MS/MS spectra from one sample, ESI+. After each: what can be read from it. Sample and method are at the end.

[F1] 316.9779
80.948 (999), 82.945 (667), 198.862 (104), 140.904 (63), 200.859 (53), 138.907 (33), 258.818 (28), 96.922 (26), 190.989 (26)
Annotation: Likely inorganic or metal-containing ion. tR 38 s.

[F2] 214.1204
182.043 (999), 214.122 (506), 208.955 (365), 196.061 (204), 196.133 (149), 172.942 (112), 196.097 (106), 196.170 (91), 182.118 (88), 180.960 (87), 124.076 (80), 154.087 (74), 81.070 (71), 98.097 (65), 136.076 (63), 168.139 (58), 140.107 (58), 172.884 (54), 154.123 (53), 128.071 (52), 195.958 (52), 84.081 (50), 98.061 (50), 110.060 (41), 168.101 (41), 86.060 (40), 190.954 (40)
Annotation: Ion formula C12H17NNaO+; adduct and structure open. Another ion of the same compound would help confirm this. tR 39 s.

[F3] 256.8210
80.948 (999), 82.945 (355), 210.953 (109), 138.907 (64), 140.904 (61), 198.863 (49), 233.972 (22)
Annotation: Likely inorganic or metal-containing ion. tR 39 s.

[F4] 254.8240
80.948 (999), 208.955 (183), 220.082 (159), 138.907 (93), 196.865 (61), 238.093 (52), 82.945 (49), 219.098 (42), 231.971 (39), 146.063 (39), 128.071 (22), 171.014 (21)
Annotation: Probably not a sample metabolite as such: salt cluster ion, Cl4Na5+. tR 40 s.

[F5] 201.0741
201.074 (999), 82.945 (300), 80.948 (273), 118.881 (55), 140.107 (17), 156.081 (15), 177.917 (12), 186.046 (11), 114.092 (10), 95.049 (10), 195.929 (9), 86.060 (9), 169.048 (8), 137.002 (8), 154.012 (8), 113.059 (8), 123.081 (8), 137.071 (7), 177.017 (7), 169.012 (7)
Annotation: No annotation. tR 40 s.

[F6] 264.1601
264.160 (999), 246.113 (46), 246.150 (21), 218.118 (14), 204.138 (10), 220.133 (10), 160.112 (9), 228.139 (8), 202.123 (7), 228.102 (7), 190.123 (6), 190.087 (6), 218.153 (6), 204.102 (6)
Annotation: Ion formula C15H22NO3+; adduct and structure open. tR 42 s.
Annotated peaks: 160.112 C11H14N+; 190.087 C11H12NO2+ (C4H10O lost); 190.123 C12H16NO+ (C3H6O2 lost); 202.123 C13H16NO+ (C2H6O2 lost); 204.102 C12H14NO2+ (C3H8O lost); 204.138 C13H18NO+ (C2H4O2 lost); 218.118 C13H16NO2+ (C2H6O lost); 218.153 C14H20NO+ (CH2O2 lost); 220.133 C13H18NO2+ (C2H4O lost); 228.139 C15H18NO+ (2 H2O lost); 264.160 C15H22NO3+ precursor

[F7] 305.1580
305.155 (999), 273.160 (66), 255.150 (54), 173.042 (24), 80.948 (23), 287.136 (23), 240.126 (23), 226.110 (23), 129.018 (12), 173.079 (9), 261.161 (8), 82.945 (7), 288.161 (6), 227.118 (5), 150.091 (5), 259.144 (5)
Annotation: Small ions: 150.091 C9H12NO+, 129.018 C5H5O4+. tR 47 s.

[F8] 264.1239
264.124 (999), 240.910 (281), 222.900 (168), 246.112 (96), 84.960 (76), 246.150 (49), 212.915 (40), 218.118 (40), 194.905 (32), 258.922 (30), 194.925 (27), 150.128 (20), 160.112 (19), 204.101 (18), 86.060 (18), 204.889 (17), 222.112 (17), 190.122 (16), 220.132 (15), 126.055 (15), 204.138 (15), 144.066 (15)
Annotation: Ion formula C14H18NO4+; adduct and structure open. This scan alone may not settle the call. tR 51 s.

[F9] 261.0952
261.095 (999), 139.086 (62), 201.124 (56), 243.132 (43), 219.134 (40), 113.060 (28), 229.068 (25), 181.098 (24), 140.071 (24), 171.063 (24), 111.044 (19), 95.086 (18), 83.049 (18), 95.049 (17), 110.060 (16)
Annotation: Best ion formula, uncertain: C9H18NaO7+. tR 55 s.

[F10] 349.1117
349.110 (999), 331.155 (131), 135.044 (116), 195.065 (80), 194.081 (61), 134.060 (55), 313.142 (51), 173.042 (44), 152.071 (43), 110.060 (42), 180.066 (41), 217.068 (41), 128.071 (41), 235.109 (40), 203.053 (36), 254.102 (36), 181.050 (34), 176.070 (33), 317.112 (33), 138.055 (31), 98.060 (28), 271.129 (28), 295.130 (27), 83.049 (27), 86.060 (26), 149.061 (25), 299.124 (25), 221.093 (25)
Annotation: Best ion formula, uncertain: C12H22NaO10+. This scan alone may not settle the call. tR 55 s.

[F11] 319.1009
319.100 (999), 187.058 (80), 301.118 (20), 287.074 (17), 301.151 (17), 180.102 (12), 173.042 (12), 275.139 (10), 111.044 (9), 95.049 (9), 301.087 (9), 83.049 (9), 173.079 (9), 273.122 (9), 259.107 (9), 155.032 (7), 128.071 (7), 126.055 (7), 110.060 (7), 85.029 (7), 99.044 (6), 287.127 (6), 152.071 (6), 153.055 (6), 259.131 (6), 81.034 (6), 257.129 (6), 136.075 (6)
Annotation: Best ion formula, uncertain: C11H20NaO9+. This scan alone may not settle the call. tR 55 s.
Annotated peaks: 81.034 C5H5O+; 83.049 C5H7O+; 85.029 C4H5O2+; 95.049 C6H7O+; 99.044 C5H7O2+; 111.044 C6H7O2+; 153.055 C8H9O3+; 155.032 C5H8NaO4+; 173.042 C5H10NaO5+; 173.079 C6H14NaO4+; 187.058 C6H12NaO5+; 287.074 C10H16NaO8+ (CH4O lost); 319.100 C11H20NaO9+ precursor

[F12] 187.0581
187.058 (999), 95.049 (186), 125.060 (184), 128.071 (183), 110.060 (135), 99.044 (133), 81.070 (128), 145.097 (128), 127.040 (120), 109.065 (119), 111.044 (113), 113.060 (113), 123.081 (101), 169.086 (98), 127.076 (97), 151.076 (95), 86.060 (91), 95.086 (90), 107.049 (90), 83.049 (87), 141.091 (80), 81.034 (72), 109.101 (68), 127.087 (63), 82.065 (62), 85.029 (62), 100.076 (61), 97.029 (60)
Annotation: Ion formula C6H12NaO5+; adduct and structure open. This scan alone may not settle the call. tR 56 s.

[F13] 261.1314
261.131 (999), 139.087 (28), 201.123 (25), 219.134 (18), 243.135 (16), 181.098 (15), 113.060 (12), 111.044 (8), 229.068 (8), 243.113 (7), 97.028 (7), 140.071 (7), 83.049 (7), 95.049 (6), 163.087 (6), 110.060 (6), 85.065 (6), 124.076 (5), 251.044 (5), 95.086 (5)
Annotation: Ion formula C10H22NaO6+; adduct and structure open. Another ion of the same compound would help confirm this. tR 56 s.

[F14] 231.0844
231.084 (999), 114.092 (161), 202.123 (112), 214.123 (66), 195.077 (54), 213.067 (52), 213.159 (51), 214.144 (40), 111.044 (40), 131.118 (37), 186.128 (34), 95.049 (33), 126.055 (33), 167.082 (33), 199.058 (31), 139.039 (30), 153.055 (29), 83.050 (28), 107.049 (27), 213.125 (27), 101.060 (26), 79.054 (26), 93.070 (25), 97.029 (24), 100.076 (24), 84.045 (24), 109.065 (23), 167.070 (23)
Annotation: Best ion formula, uncertain: C8H16NaO6+. This scan alone may not settle the call. tR 59 s.

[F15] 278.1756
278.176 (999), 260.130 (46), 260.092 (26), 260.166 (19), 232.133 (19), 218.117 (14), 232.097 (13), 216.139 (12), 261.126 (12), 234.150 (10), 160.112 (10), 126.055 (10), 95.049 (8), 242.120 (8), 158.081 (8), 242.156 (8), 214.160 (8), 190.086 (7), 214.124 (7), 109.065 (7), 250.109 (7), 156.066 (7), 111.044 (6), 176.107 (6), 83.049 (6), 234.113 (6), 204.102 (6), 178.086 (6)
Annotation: Best ion formula, uncertain: C16H24NO3+. This scan alone may not settle the call. tR 60 s.
Annotated peaks: 83.049 C5H7O+; 95.049 C6H7O+; 109.065 C7H9O+; 111.044 C6H7O2+; 126.055 C6H8NO2+; 156.066 C7H10NO3+; 158.081 C7H12NO3+; 160.112 C11H14N+; 176.107 C11H14NO+; 178.086 C10H12NO2+; 190.086 C11H12NO2+ (C5H12O lost); 204.102 C12H14NO2+ (C4H10O lost); 214.160 C15H20N+ (CH2O2 + H2O lost); 216.139 C14H18NO+ (C2H6O2 lost); 218.117 C13H16NO2+ (C3H8O lost); 232.133 C14H18NO2+ (C2H6O lost); 234.113 C13H16NO3+ (C3H8 lost); 234.150 C14H20NO2+ (C2H4O lost); 260.166 C16H22NO2+ (H2O lost); 278.176 C16H24NO3+ precursor

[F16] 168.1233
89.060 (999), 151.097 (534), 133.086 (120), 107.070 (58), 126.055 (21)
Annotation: Likely Triethylene glycol, OCCOCCOCCO (C6H14O4, [M+NH4]+). Likely class: Organooxygen compounds. tR 61 s.
Annotated peaks: 89.060 C4H9O2+ (*CCOCCO); 107.070 C4H11O3+ (*OCCOCCO); 133.086 C6H13O3+ (H2O + NH3 lost); 151.097 C6H15O4+ (NH3 lost)
Ranked candidates for C6H14O4 [M+NH4]+: Triethylene glycol, OCCOCCOCCO (0.81); not listed (0.19)

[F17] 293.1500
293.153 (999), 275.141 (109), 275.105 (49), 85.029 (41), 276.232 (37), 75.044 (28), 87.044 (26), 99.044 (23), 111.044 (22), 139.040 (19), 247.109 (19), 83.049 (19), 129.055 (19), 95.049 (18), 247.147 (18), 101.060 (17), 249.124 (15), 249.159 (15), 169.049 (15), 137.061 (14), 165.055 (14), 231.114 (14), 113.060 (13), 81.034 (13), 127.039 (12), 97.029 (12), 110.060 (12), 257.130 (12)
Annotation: Precursor loses H2O to 275.141, C2H6O to 247.109. Small ions: 139.040 C7H7O3+, 129.055 C6H9O3+, 127.039 C6H7O3+, 113.060 C6H9O2+, 111.044 C6H7O2+, 110.060 C6H8NO+, 101.060 C5H9O2+, 99.044 C5H7O2+, 97.029 C5H5O2+, 95.049 C6H7O+, 87.044 C4H7O2+, 85.029 C4H5O2+, 83.049 C5H7O+, 81.034 C5H5O+, 75.044 C3H7O2+. tR 62 s.

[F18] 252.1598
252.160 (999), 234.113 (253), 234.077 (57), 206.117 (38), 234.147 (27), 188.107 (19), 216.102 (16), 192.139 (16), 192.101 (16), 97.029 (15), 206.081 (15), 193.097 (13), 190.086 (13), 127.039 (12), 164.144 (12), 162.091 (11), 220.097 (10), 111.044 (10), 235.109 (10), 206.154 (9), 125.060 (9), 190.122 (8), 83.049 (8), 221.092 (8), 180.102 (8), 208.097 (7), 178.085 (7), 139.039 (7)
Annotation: Best ion formula, uncertain: C14H22NO3+. tR 68 s.

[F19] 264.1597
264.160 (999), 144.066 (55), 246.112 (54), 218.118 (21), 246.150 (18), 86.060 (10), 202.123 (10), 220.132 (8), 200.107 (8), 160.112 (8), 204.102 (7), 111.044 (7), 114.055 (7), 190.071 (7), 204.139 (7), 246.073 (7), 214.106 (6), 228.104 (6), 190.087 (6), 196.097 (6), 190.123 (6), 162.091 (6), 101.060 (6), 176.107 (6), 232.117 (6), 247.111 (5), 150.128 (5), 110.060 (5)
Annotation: Best ion formula, uncertain: C15H22NO3+. tR 69 s.
Annotated peaks: 86.060 C4H8NO+; 101.060 C5H9O2+; 110.060 C6H8NO+; 111.044 C6H7O2+; 114.055 C5H8NO2+; 144.066 C6H10NO3+; 150.128 C10H16N+; 160.112 C11H14N+; 162.091 C10H12NO+; 176.107 C11H14NO+ (C4H8O2 lost); 190.087 C11H12NO2+ (C4H10O lost); 190.123 C12H16NO+ (C3H6O2 lost); 196.097 C10H14NO3+ (C5H8 lost); 200.107 C13H14NO+ (C2H8O2 lost); 202.123 C13H16NO+ (C2H6O2 lost); 204.102 C12H14NO2+ (C3H8O lost); 204.139 C13H18NO+ (C2H4O2 lost); 218.118 C13H16NO2+ (C2H6O lost); 264.160 C15H22NO3+ precursor

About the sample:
Source given for the study: environmental samples
Mass spectrometer: Q Exactive
Preparation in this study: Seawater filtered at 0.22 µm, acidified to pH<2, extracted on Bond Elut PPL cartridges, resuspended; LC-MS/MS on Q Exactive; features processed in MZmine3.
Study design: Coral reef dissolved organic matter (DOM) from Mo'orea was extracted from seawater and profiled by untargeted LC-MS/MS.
Method: Q Exactive LC-MS/MS, PPL extract
Setting: coral reef, Mo'orea
Material: seawater DOM (PPL extract)
Project: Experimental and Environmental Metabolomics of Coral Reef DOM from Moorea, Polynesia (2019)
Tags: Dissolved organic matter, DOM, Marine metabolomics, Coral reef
